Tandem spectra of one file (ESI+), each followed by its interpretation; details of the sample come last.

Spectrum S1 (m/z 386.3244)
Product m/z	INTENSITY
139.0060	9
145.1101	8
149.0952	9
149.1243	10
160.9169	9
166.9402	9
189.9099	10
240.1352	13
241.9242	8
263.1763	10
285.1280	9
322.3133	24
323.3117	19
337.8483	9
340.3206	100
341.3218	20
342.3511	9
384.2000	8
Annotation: Ion formula probably C22H44NO4+. Likely class: Carboxylic acids and derivatives. It comes off at 5.5 min.
Fragment ions: 340.3206 C21H42NO2+ (loss of CH2O2); 322.3133 C21H40NO+ (loss of CH2O2 + H2O); 149.0952 C10H13O+

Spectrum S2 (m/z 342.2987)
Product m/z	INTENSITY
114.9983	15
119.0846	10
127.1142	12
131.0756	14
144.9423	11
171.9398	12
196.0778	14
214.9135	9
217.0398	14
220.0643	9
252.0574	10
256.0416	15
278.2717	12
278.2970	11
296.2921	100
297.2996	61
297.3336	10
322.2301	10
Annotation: Ion formula probably C20H40NO3+. It comes off at 4.9 min.
Fragment ions: 296.2921 C19H38NO+ (loss of CH2O2); 119.0846 C9H11+

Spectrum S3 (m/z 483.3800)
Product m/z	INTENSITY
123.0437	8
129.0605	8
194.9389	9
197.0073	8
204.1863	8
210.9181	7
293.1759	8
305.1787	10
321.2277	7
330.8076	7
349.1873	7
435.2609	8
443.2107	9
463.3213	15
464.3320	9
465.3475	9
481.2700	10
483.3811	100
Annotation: Ion formula probably C32H51O3+. May be an in-source fragment. It comes off at 7.4 min.

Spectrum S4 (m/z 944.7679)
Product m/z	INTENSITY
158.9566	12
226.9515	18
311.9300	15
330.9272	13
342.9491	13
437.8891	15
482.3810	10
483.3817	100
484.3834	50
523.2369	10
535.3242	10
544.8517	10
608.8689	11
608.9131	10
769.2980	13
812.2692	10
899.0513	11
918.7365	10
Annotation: Ion formula probably C61H102NO6+. It comes off at 7.4 min.

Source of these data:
Species named by the depositors: Scleractinia
MS platform: maXis
Preparation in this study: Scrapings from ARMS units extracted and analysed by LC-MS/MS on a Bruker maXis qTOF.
Run details: material: ARMS unit scrapings; setting: coral reef with pH gradient, Papua New Guinea; method: maXis qTOF LC-MS
Dataset: Papua New Guinea pH gradient ARMS
Keywords: marine, coral, ARMS
